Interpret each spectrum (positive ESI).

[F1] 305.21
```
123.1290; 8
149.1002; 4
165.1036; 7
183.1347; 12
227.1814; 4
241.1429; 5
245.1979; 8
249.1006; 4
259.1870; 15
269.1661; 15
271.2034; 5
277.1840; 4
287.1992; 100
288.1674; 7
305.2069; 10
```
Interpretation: No formula scored well. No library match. Retention time: 628 s.

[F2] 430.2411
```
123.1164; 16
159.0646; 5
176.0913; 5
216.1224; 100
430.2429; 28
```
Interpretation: Low-mass fragments fit 123.1164 C9H15+. No formula scored well. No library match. Retention time: 520 s.

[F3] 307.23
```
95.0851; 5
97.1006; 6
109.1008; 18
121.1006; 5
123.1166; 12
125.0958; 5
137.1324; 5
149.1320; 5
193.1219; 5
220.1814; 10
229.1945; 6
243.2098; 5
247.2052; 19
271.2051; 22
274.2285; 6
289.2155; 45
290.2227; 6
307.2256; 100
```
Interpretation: Low-mass fragments fit 97.1006 C7H13+, 95.0851 C7H11+. No formula scored well. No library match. Retention time: 723 s.

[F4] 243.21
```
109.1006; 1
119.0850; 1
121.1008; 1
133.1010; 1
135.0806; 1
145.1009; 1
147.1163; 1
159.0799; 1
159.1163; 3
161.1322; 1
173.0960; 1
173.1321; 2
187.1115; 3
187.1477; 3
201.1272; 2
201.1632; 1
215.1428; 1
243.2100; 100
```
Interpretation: Low-mass fragments fit 173.1321 C13H17+, 161.1322 C12H17+, 159.1163 C12H15+, 147.1163 C11H15+, 145.1009 C11H13+, 133.1010 C10H13+, 121.1008 C9H13+, 119.0850 C9H11+, 109.1006 C8H13+. No formula scored well. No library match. Retention time: 684 s.

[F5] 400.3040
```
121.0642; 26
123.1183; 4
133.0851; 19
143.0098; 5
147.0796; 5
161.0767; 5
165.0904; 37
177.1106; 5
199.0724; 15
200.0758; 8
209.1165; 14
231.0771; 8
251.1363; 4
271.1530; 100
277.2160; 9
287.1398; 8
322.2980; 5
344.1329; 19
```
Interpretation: No formula scored well. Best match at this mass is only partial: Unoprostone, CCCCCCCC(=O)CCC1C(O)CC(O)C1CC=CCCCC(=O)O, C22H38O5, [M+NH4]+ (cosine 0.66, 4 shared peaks). Retention time: 592 s.

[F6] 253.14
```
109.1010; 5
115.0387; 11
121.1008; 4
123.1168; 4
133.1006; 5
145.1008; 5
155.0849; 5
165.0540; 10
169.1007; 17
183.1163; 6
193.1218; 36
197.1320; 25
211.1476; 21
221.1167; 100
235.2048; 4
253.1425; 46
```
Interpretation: Low-mass fragments fit 115.0387 C5H7O3+. No formula scored well. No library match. Retention time: 681 s.

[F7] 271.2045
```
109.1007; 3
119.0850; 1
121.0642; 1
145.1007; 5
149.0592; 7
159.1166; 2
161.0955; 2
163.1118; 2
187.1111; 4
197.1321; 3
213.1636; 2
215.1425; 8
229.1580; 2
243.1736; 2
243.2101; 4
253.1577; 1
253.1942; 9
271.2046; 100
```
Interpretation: Low-mass fragments fit 163.1118 C11H15O+, 159.1166 C12H15+, 145.1007 C11H13+, 119.0850 C9H11+, 109.1007 C8H13+. No formula scored well. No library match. Retention time: 581 s.

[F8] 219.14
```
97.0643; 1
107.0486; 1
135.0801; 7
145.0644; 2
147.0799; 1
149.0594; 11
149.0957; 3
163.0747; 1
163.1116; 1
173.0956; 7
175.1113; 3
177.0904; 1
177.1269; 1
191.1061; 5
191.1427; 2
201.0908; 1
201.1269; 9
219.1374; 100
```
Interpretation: No formula scored well. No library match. Retention time: 586 s.

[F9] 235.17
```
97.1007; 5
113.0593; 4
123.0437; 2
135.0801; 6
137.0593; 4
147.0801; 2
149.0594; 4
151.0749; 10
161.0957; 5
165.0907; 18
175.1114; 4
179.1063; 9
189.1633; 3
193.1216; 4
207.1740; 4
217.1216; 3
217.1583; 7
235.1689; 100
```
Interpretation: Low-mass fragments fit 135.0801 C9H11O+, 123.0437 C7H7O2+, 113.0593 C6H9O2+, 97.1007 C7H13+. No formula scored well. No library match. Retention time: 584 s.

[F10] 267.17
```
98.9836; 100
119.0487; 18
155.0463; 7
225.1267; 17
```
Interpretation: No formula scored well. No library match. Retention time: 527 s.

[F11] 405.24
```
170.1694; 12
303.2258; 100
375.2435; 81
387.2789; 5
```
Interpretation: No formula scored well. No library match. Retention time: 701 s.

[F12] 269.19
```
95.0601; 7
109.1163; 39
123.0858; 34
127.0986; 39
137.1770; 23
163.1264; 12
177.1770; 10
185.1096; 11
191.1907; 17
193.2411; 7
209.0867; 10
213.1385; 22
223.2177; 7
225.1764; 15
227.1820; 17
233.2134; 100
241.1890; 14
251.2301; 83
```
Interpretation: No formula scored well. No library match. Retention time: 694 s.

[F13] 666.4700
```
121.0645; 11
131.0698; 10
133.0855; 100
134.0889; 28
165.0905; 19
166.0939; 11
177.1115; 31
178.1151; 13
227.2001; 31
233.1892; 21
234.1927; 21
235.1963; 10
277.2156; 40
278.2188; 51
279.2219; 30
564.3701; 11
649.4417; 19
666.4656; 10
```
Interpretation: Low-mass fragments fit 133.0855 C6H13O3+, 131.0698 C6H11O3+, 121.0645 C8H9O+. No formula scored well. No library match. Retention time: 613 s.

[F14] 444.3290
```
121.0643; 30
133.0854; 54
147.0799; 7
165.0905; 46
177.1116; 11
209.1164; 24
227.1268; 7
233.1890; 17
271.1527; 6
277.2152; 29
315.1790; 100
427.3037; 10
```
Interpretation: Low-mass fragments fit 133.0854 C6H13O3+, 121.0643 C8H9O+. No formula scored well. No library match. Retention time: 576 s.

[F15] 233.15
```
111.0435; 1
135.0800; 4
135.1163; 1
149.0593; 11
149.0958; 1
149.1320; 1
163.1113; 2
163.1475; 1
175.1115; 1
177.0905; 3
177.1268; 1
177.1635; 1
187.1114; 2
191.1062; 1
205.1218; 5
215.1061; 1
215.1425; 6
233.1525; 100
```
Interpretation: Low-mass fragments fit 163.1475 C12H19+, 163.1113 C11H15O+, 149.1320 C11H17+, 135.1163 C10H15+. No formula scored well. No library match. Retention time: 578 s.

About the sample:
Organism or sample type: Homo sapiens
Mass spectrometer: LTQ Orbitrap Velos
Study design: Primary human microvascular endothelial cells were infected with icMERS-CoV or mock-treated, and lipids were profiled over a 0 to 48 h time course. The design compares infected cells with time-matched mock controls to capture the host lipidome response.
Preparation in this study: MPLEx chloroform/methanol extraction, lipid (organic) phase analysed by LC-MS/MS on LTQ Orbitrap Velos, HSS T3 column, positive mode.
This injection: time: 36 h; method: lipidomics, positive mode, HSS T3 column, LTQ Orbitrap Velos; treatment: mock infection; material: primary human microvascular endothelial cells; extract: MPLEx chloroform phase (lipids)
Dataset: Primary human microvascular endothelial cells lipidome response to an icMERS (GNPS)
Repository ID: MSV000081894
